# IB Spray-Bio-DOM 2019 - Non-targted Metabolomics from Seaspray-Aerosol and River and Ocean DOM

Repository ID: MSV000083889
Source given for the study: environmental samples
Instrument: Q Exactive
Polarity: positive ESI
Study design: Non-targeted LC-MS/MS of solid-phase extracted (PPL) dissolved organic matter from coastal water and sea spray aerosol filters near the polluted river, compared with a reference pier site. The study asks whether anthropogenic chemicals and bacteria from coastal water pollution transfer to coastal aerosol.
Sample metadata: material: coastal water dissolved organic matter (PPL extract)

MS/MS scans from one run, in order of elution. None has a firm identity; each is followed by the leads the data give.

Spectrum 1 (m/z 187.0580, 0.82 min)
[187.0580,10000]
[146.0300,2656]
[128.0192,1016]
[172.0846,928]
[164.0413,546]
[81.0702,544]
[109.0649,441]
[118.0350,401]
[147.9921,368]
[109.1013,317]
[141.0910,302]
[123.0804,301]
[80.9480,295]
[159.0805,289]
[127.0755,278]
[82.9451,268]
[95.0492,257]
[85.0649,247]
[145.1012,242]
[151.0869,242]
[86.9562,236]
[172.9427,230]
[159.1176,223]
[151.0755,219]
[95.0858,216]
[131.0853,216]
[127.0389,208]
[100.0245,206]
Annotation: Tentative composition C6H12NaO5+. This scan alone may not settle the call.

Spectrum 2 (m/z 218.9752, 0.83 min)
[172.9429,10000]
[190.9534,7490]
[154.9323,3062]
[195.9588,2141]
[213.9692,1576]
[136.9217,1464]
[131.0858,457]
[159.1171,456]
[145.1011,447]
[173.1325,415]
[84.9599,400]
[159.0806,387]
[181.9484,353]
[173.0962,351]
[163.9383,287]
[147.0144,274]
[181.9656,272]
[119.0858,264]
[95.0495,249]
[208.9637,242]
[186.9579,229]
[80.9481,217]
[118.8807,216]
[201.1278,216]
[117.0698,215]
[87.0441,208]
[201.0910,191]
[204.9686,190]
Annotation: Reads as inorganic or metal-containing ion. Estimated probability 0.80.

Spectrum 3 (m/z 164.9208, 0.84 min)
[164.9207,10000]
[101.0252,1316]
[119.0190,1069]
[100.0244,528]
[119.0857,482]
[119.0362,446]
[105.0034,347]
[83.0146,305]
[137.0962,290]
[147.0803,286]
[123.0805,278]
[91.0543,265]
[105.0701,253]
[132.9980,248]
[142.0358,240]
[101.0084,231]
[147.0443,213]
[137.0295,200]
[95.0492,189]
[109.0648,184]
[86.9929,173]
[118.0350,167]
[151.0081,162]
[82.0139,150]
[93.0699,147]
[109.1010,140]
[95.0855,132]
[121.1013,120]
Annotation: No annotation.

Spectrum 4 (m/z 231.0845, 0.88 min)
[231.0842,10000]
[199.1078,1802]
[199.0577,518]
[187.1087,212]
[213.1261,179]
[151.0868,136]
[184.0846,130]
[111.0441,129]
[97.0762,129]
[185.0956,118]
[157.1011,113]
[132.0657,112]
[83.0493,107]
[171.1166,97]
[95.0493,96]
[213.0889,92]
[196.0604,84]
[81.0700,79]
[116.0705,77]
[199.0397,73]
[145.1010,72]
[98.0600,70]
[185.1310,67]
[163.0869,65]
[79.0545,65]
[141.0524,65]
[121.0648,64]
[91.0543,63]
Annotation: Tentative composition C8H16NaO6+. This scan alone may not settle the call.

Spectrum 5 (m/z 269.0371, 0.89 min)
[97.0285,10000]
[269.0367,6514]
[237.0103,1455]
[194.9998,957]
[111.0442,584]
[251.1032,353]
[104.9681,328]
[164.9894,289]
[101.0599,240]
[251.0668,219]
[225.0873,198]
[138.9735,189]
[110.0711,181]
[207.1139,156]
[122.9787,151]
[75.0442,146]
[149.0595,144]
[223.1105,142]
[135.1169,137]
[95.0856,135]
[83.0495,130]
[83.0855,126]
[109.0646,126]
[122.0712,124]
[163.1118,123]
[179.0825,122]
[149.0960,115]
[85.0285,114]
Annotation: Neutral losses: CH4O to 237.0103. Candidate ion formulas, none certain: C16H10ClO2+ 0.09.

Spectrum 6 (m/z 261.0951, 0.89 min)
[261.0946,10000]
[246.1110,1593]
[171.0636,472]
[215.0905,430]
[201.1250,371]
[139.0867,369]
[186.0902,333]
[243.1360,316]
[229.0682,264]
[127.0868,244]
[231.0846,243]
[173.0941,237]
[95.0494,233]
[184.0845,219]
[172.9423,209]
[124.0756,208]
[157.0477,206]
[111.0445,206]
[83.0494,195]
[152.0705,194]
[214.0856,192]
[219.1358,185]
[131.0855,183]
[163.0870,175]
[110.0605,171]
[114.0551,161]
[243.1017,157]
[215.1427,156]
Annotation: Neutral losses: CH2O to 231.0846, CH4O to 229.0682, CH2O2 to 215.0905. By mass alone: 152.0705 C8H10NO2+, 139.0867 C7H11N2O+, 131.0855 C10H11+, 127.0868 C6H11N2O+, 124.0756 C7H10NO+, 114.0551 C5H8NO2+, 111.0445 C6H7O2+, 110.0605 C6H8NO+, 95.0494 C6H7O+, 83.0494 C5H7O+.

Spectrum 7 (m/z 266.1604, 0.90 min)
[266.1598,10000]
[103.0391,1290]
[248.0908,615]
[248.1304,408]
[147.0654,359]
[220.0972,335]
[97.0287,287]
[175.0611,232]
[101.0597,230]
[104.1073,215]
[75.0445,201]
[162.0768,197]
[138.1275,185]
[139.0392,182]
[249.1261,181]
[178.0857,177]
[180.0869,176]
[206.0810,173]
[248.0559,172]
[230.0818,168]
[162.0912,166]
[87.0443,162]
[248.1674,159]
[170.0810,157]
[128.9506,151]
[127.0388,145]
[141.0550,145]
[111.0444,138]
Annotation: Neutral losses: C6H10O5 to 104.1073. By mass alone: 147.0654 C6H11O4+, 104.1073 C5H14NO+, 103.0391 C4H7O3+, 101.0597 C5H9O2+, 87.0443 C4H7O2+, 75.0445 C3H7O2+. Commonly read as 104.1073 (choline), though other structures fit.

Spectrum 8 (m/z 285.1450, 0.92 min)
[285.1448,10000] "precursor"
[270.1215,1348] "C12H18N2O5+•"
[197.0923,1157] "C9H13N2O3+ loss of C4H8O2"
[252.1111,898] "C12H16N2O4+•"
[239.1027,823] "C11H15N2O4+ loss of C2H6O"
[239.1394,586] "C12H19N2O3+ loss of CH2O2"
[225.1239,564] "C11H17N2O3+ (*N=C1CC(O)(CO)CC(NC=CC)=C1OC)"
[224.1159,535] "C11H16N2O3+•"
[267.0991,277]
[226.1306,270] "C11H18N2O3+•"
[267.1328,250]
[97.0284,216] "C5H5O2+"
[138.0550,148] "C7H8NO2+"
[253.1170,130]
[249.1250,128]
[195.1129,114] "C10H15N2O2+ loss of C3H6O3"
[134.0600,107] "C8H8NO+"
[262.0408,100]
[111.0439,95] "C6H7O2+"
[223.1089,87]
[193.0977,87] "C10H13N2O2+ loss of C3H8O3"
[138.0912,84] "C8H12NO+"
[95.0855,83] "C7H11+"
[196.0968,82] "C10H14NO3+ loss of C3H7NO2"
[180.0655,79] "C9H10NO3+"
[147.0799,78] "C10H11O+"
[179.0824,78] "C9H11N2O2+"
[124.0759,77] "C7H10NO+"
Annotation: Likely Palythene, CC=CNC1=C(OC)C(=NCC(=O)O)CC(O)(CO)C1 (C13H20N2O5, [M+H]+). Estimated probability 0.74.
Ranked candidates for C13H20N2O5 [M+H]+: Palythene, CC=CNC1=C(OC)C(=NCC(=O)O)CC(O)(CO)C1 74%; none of these 26%
